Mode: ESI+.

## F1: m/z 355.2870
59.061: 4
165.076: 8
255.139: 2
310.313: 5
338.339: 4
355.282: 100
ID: Ion formula probably C21H39O4+. A better scan would help confirm this. tR 3.3 min.

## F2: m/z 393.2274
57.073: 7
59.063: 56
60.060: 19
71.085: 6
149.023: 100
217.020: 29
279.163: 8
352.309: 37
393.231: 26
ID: Ion formula probably C22H33O6+. A better scan would help confirm this. tR 3.3 min.

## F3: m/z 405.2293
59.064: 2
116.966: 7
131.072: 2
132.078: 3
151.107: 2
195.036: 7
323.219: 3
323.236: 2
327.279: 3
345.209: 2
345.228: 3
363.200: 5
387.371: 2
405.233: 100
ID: Mass differences fit C2H4O2 to 345.209. Small ions: 151.107 C5H15N2O3+. No formula scored well. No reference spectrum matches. tR 3.3 min.

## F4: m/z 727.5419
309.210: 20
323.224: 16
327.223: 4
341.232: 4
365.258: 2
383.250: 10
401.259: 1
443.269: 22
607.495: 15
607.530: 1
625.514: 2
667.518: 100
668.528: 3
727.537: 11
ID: Mass differences fit C2H4O2 to 667.518. Formula candidates: C40H76N2O7P+ (score 0.11, explains 97%). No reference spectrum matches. tR 3.3 min.

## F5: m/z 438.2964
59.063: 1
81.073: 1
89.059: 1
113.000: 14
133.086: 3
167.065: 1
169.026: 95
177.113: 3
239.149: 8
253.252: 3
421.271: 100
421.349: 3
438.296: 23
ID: Mass differences fit NH3 to 421.271. Formula candidates: C21H45NO6P+ (score 0.62, explains 87%). Assuming C21H45NO6P+: peaks explained: 421.271 C21H42O6P+, 169.026 C4H10O5P+, 113.000 CH6O4P+. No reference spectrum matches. tR 3.4 min.

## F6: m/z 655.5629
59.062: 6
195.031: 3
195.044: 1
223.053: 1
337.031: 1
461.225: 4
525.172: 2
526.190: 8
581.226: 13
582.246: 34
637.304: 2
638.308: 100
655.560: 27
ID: Ion formula probably C38H75N2O6+. This ion alone may not settle the call. Some main peaks are unassigned, so the spectrum may be mixed. tR 3.4 min.

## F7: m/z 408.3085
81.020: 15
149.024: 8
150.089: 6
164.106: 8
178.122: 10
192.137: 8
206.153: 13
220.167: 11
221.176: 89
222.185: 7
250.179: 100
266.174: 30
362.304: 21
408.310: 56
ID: Ion formula probably C24H42NO4+. A better scan would help confirm this. tR 3.4 min.
Peaks:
149.024 C8H5O3+
178.122 C11H16NO+
192.137 C12H18NO+
206.153 C13H20NO+
221.176 C11H25O4+
222.185 C14H24NO+
266.174 C15H24NO3+
362.304 C23H40NO2+
408.310 C24H42NO4+ (precursor)

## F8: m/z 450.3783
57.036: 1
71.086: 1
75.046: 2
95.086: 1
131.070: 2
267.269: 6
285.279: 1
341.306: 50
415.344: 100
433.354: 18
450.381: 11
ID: [M+NH4]+ of C24H48O6; a weak lead is 3-(2,3-Dihydroxypropoxy)-2-hydroxypropyl stearate, CCCCCCCCCCCCCCCCCC(=O)OCC(O)COCC(O)CO or something close to it. tR 3.4 min.
Peaks:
341.306 C21H41O3+
415.344 C24H47O5+
433.354 C24H49O6+
450.381 C24H52NO6+ (precursor)
Chance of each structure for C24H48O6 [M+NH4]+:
3-(2,3-Dihydroxypropoxy)-2-hydroxypropyl stearate, CCCCCCCCCCCCCCCCCC(=O)OCC(O)COCC(O)CO: 0.65
CC(C)CCCCCCCCCCCCCCC(=O)OCC(O)COCC(O)CO: 0.09
CCCCCCCCCCCCCCCCCC(=O)OC(CO)COCC(O)CO: 0.04
[2-(2,3-dihydroxypropoxy)-3-hydroxypropyl] octadecanoate, CCCCCCCCCCCCCCCCCC(=O)OCC(CO)OCC(O)CO: 0.04
not listed: 0.18

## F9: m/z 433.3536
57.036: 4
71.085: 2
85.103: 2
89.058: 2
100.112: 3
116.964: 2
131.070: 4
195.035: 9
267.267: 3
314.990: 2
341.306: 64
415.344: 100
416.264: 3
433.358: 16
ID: [M+H]+ of C24H48O6; a weak lead is 3-(2,3-Dihydroxypropoxy)-2-hydroxypropyl stearate, CCCCCCCCCCCCCCCCCC(=O)OCC(O)COCC(O)CO or something close to it. tR 3.4 min.
Peaks:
131.070 C6H11O3+
341.306 C21H41O3+
415.344 C24H47O5+
433.358 C24H49O6+ (precursor)
Chance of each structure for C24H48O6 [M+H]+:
3-(2,3-Dihydroxypropoxy)-2-hydroxypropyl stearate, CCCCCCCCCCCCCCCCCC(=O)OCC(O)COCC(O)CO: 0.64
CCCCCCCCCCCCCCCCCC(=O)OC(CO)COCC(O)CO: 0.09
[2-(2,3-dihydroxypropoxy)-3-hydroxypropyl] octadecanoate, CCCCCCCCCCCCCCCCCC(=O)OCC(CO)OCC(O)CO: 0.04
CC(C)CCCCCCCCCCCCCCC(=O)OCC(O)COCC(O)CO: 0.03
not listed: 0.20

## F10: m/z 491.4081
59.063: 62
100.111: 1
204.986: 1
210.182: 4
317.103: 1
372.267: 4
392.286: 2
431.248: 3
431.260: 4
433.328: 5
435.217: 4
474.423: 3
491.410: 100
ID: Ion formula probably C26H55N2O6+. This ion alone may not settle the call. tR 3.5 min.

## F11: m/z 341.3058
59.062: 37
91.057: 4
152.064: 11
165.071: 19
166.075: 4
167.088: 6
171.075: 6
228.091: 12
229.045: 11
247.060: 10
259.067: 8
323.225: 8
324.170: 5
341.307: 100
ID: Ion formula probably C21H41O3+. This ion alone may not settle the call. tR 3.5 min.

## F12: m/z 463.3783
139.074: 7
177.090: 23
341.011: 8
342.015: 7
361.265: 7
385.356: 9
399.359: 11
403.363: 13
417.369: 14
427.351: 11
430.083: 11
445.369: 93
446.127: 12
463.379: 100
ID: The ion is C29H51O4+. A better scan would help confirm this. tR 3.5 min.

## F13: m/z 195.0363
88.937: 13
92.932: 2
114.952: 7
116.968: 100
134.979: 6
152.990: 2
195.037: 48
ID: Likely inorganic or metal-containing ion. tR 3.5 min.

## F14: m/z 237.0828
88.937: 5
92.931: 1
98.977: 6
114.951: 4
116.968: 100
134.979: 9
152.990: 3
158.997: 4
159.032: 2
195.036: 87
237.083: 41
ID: Probably not a sample metabolite as such: calcium adduct ion, CaC8H21O3S+. tR 3.5 min.

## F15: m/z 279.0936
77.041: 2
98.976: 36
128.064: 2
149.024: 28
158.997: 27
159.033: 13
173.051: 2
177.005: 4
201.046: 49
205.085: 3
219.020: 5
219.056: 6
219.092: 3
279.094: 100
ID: [M+H]+ of C18H15OP: Triphenylphosphine oxide, O=P(c1ccccc1)(c1ccccc1)c1ccccc1, or an isomer much like it. tR 3.6 min.

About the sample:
Organism: Homo sapiens
Material: fasted plasma
Clinical group: bipolar disorder (type I)
Method: positive mode QTOF
Study: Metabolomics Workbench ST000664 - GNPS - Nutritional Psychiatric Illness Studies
